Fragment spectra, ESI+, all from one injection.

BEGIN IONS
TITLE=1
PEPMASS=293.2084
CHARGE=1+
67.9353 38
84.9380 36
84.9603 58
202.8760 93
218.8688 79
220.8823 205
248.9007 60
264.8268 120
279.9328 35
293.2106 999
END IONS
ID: Likely inorganic or metal-containing ion. (p = 0.80). tR 14.2 min. Energy setting: 32.

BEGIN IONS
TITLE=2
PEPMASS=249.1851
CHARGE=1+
133.1016 109 C10H13+
150.0677 999 C9H10O2+•
160.1247 464 C12H16+•
161.0961 186 C11H13O+
176.1195 100 C12H16O+•
188.9685 100
202.8968 116
202.9840 92
220.9056 156
249.1853 437 C16H25O2+ (precursor)
END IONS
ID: Best ion formula, uncertain: C16H25O2+. This scan alone may not settle the call. (p = 0.75) The spectrum may be mixed. tR 14.3 min. Energy setting: 32.

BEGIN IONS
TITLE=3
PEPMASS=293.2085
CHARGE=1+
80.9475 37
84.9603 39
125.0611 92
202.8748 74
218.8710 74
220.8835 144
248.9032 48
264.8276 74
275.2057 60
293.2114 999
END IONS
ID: Likely inorganic or metal-containing ion. (p = 0.80). tR 14.3 min. Energy setting: 32.

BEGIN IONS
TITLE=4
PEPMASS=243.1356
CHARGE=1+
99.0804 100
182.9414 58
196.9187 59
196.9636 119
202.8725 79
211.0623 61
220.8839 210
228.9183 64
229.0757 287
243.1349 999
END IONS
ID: Ion formula C14H20NaO2+; adduct and structure open. This ion alone may not settle the call. tR 14.2 min. Energy setting: 32.

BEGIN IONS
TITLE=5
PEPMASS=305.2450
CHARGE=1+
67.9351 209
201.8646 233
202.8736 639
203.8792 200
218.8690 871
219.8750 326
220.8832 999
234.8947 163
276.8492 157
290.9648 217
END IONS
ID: Ion formula C18H34NaO2+; adduct and structure open. This ion alone may not settle the call. Some main peaks are unassigned, so the spectrum may be mixed. The spectrum may be mixed. tR 14.2 min. Energy setting: 32.

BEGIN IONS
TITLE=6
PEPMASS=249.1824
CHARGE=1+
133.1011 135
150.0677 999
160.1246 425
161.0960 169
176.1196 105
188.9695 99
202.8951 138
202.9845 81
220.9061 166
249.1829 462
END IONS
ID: Likely inorganic or metal-containing ion. This scan alone may not settle the call. (p = 0.78) The spectrum may be mixed. tR 14.3 min. Energy setting: 32.

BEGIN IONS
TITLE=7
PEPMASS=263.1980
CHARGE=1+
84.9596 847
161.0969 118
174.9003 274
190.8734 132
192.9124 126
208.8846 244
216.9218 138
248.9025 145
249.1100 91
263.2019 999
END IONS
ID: Likely inorganic or metal-containing ion. (p = 0.80) The spectrum may be mixed. tR 14.2 min. Energy setting: 32.

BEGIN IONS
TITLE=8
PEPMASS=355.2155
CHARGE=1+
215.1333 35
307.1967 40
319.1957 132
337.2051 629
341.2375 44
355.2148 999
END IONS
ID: Losses from the precursor: H2O to 337.2051, 2 H2O to 319.1957. Ranked ion formulas (unconfirmed): C19H32ClN2O2+ (45% of fragment height). Top candidate: [M+H]+ of C19H31ClN2O2. tR 14.3 min. Energy setting: 32.

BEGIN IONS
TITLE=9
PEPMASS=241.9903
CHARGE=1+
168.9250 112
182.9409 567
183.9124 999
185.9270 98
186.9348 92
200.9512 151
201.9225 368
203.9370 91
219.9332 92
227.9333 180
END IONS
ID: Likely inorganic or metal-containing ion. (p = 0.80) The spectrum may be mixed. tR 14.2 min. Energy setting: 32.

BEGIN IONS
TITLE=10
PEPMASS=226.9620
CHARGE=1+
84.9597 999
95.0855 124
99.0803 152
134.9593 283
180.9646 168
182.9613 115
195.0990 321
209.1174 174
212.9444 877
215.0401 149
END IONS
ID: No annotation. The spectrum may be mixed. tR 14.2 min. Energy setting: 32.

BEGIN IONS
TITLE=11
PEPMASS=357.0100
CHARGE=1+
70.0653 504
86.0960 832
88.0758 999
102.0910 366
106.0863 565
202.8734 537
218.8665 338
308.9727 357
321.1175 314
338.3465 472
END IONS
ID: Likely inorganic or metal-containing ion. This scan alone may not settle the call. (p = 0.78) The spectrum may be mixed. tR 14.3 min. Energy setting: 32.

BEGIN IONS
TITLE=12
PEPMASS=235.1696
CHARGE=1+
57.0703 96 C4H9+
84.9594 32
106.9636 27
140.8954 35
158.9056 27
179.1068 188 C11H15O2+
189.0428 31
206.9286 49
207.0543 35
235.1696 999 C15H23O2+ (precursor)
END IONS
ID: Best ion formula, uncertain: C15H23O2+. (p = 0.86) The spectrum may be mixed. tR 14.3 min. Energy setting: 32.
Chance of each structure for C15H22O2 [M+H]+: 0.21 3,5-Ditert-butyl-4-hydroxybenzaldehyde, CC(C)(C)c1cc(C=O)cc(C(C)(C)C)c1O; 0.05 3,5-Di-tert-butylsalicylaldehyde, CC(C)(C)c1cc(C=O)c(O)c(C(C)(C)C)c1; 0.74 none of these

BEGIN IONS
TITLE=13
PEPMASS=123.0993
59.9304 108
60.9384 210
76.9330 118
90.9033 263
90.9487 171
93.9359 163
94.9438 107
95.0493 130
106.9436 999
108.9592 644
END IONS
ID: Unassigned. The spectrum may be mixed. tR 14.2 min. Energy setting: 32.

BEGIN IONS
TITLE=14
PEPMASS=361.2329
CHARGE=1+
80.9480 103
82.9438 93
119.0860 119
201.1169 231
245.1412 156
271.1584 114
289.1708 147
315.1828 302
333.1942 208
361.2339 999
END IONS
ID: By mass alone: 119.0860 C9H11+. tR 14.3 min. Energy setting: 32.

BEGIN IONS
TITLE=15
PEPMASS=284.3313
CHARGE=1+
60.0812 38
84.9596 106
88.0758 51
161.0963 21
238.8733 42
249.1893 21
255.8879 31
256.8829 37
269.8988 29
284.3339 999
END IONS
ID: By mass alone: 60.0812 C3H10N+. tR 14.2 min. Energy setting: 32.

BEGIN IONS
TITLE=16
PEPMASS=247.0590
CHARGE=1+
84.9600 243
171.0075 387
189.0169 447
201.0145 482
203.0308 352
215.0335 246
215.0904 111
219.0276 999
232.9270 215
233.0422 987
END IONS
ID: Losses from the precursor: C2H4 to 219.0276, CH4O to 215.0335. tR 14.3 min. Energy setting: 32.

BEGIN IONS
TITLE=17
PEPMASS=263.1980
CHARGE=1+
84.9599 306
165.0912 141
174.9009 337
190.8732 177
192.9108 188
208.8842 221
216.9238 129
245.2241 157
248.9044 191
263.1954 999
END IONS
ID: Likely inorganic or metal-containing ion. This scan alone may not settle the call. (p = 0.78) The spectrum may be mixed. tR 14.3 min. Energy setting: 32.

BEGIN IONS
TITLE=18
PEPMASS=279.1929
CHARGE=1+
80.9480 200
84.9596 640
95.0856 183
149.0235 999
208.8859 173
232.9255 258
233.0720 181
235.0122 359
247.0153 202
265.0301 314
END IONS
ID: By mass alone: 95.0856 C7H11+. The spectrum may be mixed. tR 14.2 min. Energy setting: 32.

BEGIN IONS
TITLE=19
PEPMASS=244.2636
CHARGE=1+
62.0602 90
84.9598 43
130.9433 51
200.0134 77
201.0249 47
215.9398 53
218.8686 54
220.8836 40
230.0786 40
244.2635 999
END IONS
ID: Ion C15H34NO+, likely [M+H]+ of C15H33NO; structure open. The spectrum may be mixed. tR 14.3 min. Energy setting: 32.

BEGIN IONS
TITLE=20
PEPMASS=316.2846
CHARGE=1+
57.0702 267 C4H9+
70.0653 212 C4H8N+
71.0857 189 C5H11+
74.0602 79 C3H8NO+
85.1014 113 C6H13+
88.0759 612 C4H10NO+
102.0918 78 C5H12NO+
106.0864 999 C4H12NO2+
134.0817 108 C5H12NO3+
298.3104 205
END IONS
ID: Ion C18H38NO3+, likely [M+H]+ of C18H37NO3; structure open. (p = 0.70) The spectrum may be mixed. tR 14.3 min. Energy setting: 32.
Chance of each structure for C18H37NO3 [M+H]+: 0.25 N,N-bis(2-hydroxyethyl)tetradecanamide, CCCCCCCCCCCCCC(=O)N(CCO)CCO; 0.75 none of these

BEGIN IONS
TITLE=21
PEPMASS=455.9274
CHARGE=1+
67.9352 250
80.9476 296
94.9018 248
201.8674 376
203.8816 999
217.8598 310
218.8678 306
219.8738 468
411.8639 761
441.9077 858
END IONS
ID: Likely inorganic or metal-containing ion. (p = 0.80). tR 14.2 min. Energy setting: 32.

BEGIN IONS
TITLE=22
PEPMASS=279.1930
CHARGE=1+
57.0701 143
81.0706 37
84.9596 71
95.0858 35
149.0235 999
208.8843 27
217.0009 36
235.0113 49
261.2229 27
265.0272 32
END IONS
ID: Ion formula C15H28NaO3+; adduct and structure open. This ion alone may not settle the call. The spectrum may be mixed. tR 14.3 min. Energy setting: 32.

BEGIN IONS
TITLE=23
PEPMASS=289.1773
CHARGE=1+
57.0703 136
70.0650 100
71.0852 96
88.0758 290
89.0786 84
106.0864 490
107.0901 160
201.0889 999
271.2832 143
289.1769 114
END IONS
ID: By mass alone: 106.0864 C4H12NO2+, 88.0758 C4H10NO+, 71.0852 C5H11+, 70.0650 C4H8N+, 57.0703 C4H9+. The spectrum may be mixed. tR 14.2 min. Energy setting: 32.

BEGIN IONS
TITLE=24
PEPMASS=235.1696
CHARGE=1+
57.0702 113 C4H9+
84.9596 27
106.9638 23
140.8951 28
179.1065 183 C11H15O2+
188.9156 18
189.0452 19
206.9271 49
207.0542 27
235.1698 999 C15H23O2+ (precursor)
END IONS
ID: Ion C15H23O2+, likely [M+H]+ of C15H22O2; structure open. (p = 0.79) The spectrum may be mixed. tR 14.2 min. Energy setting: 32.
Chance of each structure for C15H22O2 [M+H]+: 0.24 Petasol, C=C(C)C1CC2(C)C(=CC1=O)CCC(O)C2C; 0.09 3,5-Ditert-butyl-4-hydroxybenzaldehyde, CC(C)(C)c1cc(C=O)cc(C(C)(C)C)c1O; 0.67 none of these

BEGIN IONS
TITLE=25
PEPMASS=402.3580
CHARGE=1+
80.9482 67
91.0540 230 C7H7+
283.2633 999 C18H35O2+
283.3324 66
402.3574 432 C23H48NO4+ (precursor)
END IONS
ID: Ion formula C23H48NO4+; adduct and structure open. This scan alone may not settle the call. (p = 0.95). tR 14.3 min. Energy setting: 32.
Chance of each structure: 0.36 2-hexadecanoyloxyethyl-bis(2-hydroxyethyl)-methylazanium, CCCCCCCCCCCCCCCC(=O)OCC[N+](C)(CCO)CCO as [M]+; 0.04 2-(2-prop-2-enoxyethoxy)ethyl hexadecanoate, C=CCOCCOCCOC(=O)CCCCCCCCCCCCCCC as [M+NH4]+; 0.04 2-[2-[2-(methylamino)ethoxy]ethoxy]ethyl hexadecanoate, CCCCCCCCCCCCCCCC(=O)OCCOCCOCCNC as [M+H]+; 0.56 none of these

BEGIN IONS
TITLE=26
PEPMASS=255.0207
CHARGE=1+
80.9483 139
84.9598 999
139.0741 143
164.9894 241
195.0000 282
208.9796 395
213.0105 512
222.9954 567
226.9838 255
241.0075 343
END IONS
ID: Reads as calcium adduct ion (CaC6H15O6S+). (p = 0.57) The spectrum may be mixed. tR 14.2 min. Energy setting: 32.

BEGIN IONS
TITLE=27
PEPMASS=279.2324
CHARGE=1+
57.0702 292 C4H9+
71.0859 309 C5H11+
81.0701 368 C6H9+
84.9598 389
95.0857 262 C7H11+
121.1012 263 C9H13+
141.1282 519 C9H17O+
149.0235 814
235.0128 252
279.2318 999 C18H31O2+ (precursor)
END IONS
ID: Best ion formula, uncertain: C18H31O2+. (p = 0.78) The spectrum may be mixed. tR 14.3 min. Energy setting: 32.

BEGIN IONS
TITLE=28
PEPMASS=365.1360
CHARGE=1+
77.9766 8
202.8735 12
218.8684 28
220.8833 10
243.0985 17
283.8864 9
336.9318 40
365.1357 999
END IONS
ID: Ion formula C20H22NaO5+; adduct and structure open. This ion alone may not settle the call. tR 14.2 min. Energy setting: 32.

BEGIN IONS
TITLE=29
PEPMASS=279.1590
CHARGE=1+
57.0702 140 C4H9+
149.0235 999 C8H5O3+
167.0349 17
END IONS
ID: [M+H]+ of C16H22O4; a weak lead is Dibutyl phthalate, CCCCOC(=O)c1ccccc1C(=O)OCCCC or something close to it. Class: Benzene and substituted derivatives. (p = 0.55). tR 14.3 min. Energy setting: 32.
Chance of each structure for C16H22O4 [M+H]+: 0.55 Dibutyl phthalate, CCCCOC(=O)c1ccccc1C(=O)OCCCC; 0.11 Diisobutyl phthalate, CC(C)COC(=O)c1ccccc1C(=O)OCC(C)C; 0.34 none of these

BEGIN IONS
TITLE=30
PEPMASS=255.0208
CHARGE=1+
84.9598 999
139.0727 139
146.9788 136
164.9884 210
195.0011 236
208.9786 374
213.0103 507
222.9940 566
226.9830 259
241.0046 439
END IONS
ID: Reads as calcium adduct ion (CaC6H15O6S+). (p = 0.57) The spectrum may be mixed. tR 14.2 min. Energy setting: 32.

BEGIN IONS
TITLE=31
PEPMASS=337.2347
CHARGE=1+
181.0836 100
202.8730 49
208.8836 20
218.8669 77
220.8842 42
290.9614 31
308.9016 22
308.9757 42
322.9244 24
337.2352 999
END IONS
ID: Ion formula C18H34NaO4+; adduct and structure open. This ion alone may not settle the call. The spectrum may be mixed. tR 14.2 min. Energy setting: 32.

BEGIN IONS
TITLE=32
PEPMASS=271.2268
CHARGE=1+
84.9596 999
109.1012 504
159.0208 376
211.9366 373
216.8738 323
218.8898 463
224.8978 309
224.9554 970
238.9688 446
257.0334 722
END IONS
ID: Best ion formula, uncertain: C16H31O3+. The call may need more than this one scan. Some main peaks are unassigned, so the spectrum may be mixed. tR 14.3 min. Energy setting: 32.

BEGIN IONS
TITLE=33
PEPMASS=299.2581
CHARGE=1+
57.0702 518 C4H9+
69.0698 741 C5H9+
71.0857 599 C5H11+
81.0701 928 C6H9+
83.0855 946 C6H11+
95.0857 820 C7H11+
97.1011 965 C7H13+
109.1014 704 C8H13+
155.1429 549 C10H19O+
245.2253 999
END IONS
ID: Ion formula C18H35O3+; adduct and structure open. (p = 1.00) The spectrum may be mixed. tR 14.2 min. Energy setting: 32.

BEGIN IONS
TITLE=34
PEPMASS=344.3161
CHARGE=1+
74.0594 59 C3H8NO+
88.0758 361 C4H10NO+
106.0851 84
255.2325 240 C16H31O2+
283.2588 76
284.2951 143 C18H38NO+
285.2688 249
296.9535 123
314.9589 63
344.3156 999 C20H42NO3+ (precursor)
END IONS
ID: Ion C20H42NO3+, likely [M+H]+ of C20H41NO3; structure open. This scan alone may not settle the call. (p = 0.86) The spectrum may be mixed. tR 14.3 min. Energy setting: 32.

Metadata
Acquired on: Thermo Q Exactive HF-X Orbitrap
This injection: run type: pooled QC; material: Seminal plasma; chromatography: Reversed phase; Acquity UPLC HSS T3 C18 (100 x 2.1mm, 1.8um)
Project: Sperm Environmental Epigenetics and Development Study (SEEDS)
